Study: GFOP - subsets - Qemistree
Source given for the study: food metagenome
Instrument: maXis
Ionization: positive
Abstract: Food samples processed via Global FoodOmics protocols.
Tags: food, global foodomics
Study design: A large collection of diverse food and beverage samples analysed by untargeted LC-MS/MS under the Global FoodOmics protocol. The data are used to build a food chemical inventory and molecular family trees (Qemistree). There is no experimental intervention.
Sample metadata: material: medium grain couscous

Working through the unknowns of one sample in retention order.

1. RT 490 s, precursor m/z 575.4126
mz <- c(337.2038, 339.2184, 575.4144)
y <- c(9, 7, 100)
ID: The ion is C29H60NaO9+. This ion alone may not settle the call.

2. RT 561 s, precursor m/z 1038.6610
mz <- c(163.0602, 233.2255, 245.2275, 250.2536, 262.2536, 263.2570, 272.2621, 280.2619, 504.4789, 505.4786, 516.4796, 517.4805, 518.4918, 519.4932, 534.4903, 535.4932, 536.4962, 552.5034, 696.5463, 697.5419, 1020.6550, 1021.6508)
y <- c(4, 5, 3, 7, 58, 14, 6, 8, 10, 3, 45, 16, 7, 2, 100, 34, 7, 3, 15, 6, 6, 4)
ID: Likely formula C52H95NO19 ([M+H]+, ion C52H96NO19+). Some main peaks are unassigned, so the spectrum may be mixed.

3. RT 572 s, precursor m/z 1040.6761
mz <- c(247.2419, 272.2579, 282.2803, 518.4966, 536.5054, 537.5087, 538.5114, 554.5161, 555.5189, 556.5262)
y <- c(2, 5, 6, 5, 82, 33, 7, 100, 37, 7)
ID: Tentative composition C52H98NO19+. Some main peaks are unassigned, so the spectrum may be mixed.

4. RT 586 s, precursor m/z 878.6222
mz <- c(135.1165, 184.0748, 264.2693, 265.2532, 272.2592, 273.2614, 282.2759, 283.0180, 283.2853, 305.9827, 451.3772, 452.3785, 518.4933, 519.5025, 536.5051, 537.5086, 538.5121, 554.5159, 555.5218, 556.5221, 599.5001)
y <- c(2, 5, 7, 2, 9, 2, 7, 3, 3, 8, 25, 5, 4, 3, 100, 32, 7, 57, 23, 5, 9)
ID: A weak lead: Hex2Cer 34:1;O3, C46H87NO14, [M+H]+. Confidence 0.72.
Fragment ions: 554.5159 = C34H68NO4+ | 536.5051 = C34H66NO3+ | 518.4933 = C34H64NO2+ | 272.2592 = C16H34NO2+ | 264.2693 = C18H34N+

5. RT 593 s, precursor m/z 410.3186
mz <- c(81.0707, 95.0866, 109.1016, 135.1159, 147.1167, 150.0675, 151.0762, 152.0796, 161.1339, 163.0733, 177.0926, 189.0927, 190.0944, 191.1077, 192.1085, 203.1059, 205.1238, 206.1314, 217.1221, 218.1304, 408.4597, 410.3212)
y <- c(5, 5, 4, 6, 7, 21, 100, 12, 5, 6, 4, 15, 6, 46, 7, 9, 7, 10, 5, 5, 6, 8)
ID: Small ions: 151.0762 C9H11O2+, 147.1167 C11H15+, 81.0707 C6H9+. Candidate ion formulas, none certain: C24H45NO2P+ 0.09.

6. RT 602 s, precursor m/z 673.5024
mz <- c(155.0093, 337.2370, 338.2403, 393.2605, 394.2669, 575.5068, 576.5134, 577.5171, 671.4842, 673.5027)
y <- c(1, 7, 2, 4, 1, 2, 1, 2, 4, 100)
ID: Tentative composition C39H70NaO7+.
Fragment ions: 673.5027 = C39H70NaO7+ (precursor) | 575.5068 = C37H67O4+ | 393.2605 = C21H38NaO5+

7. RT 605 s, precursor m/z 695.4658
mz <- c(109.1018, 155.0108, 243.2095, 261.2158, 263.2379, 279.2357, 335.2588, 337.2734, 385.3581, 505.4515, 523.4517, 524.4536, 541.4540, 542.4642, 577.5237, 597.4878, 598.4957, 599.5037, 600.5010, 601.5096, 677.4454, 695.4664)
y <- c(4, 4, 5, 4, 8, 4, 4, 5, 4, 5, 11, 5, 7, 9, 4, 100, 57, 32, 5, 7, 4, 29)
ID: A weak lead: PA 36:5, C39H67O8P, [M+H]+. Confidence 0.50.
Fragment ions: 695.4664 = C39H68O8P+ (precursor) | 599.5037 = C39H67O4+ | 598.4957 = C39H66O4+• | 597.4878 = C39H65O4+ | 337.2734 = C21H37O3+ | 263.2379 = C18H31O+ | 155.0108 = C3H8O5P+ | 109.1018 = C8H13+

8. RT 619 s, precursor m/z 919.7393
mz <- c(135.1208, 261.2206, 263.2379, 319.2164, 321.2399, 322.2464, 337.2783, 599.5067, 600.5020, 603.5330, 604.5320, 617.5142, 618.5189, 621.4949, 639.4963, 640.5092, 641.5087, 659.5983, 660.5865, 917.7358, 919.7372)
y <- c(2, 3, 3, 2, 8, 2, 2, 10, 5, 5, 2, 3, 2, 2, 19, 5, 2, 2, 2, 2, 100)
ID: Tentative composition C57H100NaO7+. The call may need more than this one scan. Confidence 0.50.
Fragment ions: 919.7372 = C57H100NaO7+ (precursor) | 640.5092 = C41H68O5+• | 639.4963 = C39H68NaO5+ | 603.5330 = C37H72NaO4+ | 599.5067 = C39H67O4+ | 321.2399 = C18H34NaO3+ | 263.2379 = C18H31O+ | 261.2206 = C16H30NaO+

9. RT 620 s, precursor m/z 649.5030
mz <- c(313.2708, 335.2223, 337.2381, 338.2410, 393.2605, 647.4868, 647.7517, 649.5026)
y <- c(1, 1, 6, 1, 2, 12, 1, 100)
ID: Tentative composition C37H70NaO7+.

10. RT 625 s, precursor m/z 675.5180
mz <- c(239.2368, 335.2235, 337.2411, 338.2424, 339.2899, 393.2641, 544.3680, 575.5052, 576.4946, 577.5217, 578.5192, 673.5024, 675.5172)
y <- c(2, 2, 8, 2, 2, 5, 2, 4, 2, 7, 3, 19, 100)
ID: The ion is C39H72NaO7+.

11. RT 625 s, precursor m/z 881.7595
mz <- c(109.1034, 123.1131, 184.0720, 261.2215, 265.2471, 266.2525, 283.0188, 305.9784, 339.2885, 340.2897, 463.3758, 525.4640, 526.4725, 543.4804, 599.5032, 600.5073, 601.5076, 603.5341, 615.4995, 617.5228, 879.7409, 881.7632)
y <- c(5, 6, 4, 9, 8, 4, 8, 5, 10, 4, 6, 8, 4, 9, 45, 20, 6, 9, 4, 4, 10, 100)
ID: Tentative composition C57H101O6+.

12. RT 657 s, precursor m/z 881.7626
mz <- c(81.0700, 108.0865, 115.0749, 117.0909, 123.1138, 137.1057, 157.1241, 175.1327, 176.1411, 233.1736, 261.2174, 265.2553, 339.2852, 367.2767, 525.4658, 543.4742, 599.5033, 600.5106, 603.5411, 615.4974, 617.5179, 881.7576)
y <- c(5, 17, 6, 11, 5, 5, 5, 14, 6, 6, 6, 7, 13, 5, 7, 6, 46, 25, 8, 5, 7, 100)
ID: Likely formula C57H100O6 ([M+H]+, ion C57H101O6+). Likely class: Glycerolipids. Confidence 0.76.
Fragment ions: 881.7576 = C57H101O6+ (precursor) | 617.5179 = C39H69O5+ | 615.4974 = C39H67O5+ | 600.5106 = C39H68O4+• | 599.5033 = C39H67O4+ | 525.4658 = C36H61O2+ | 175.1327 = C9H19O3+ | 117.0909 = C6H13O2+ | 115.0749 = C6H11O2+ | 81.0700 = C6H9+

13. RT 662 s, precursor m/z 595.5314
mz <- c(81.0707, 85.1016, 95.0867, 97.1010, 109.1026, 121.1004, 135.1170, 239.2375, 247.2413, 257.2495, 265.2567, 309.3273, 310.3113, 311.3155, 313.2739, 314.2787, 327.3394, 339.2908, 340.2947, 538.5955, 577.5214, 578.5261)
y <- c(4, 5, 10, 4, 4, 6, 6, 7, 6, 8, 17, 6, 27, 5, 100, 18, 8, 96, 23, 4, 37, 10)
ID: Tentative composition C37H71O5+. The call may need more than this one scan. Confidence 0.53.
Fragment ions: 577.5214 = C37H69O4+ | 339.2908 = C21H39O3+ | 313.2739 = C19H37O3+ | 239.2375 = C16H31O+ | 135.1170 = C10H15+ | 95.0867 = C7H11+ | 85.1016 = C6H13+

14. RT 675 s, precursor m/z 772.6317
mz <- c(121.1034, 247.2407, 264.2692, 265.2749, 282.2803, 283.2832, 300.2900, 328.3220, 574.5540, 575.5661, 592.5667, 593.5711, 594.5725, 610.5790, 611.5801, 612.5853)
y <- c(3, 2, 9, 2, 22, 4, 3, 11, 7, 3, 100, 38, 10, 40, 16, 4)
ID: Likely formula C44H85NO9 ([M+H]+, ion C44H86NO9+). Likely class: Sphingolipids. Confidence 0.99.
Fragment ions: 610.5790 = C38H76NO4+ | 592.5667 = C38H74NO3+ | 328.3220 = C20H42NO2+ | 282.2803 = C18H36NO+ | 264.2692 = C18H34N+
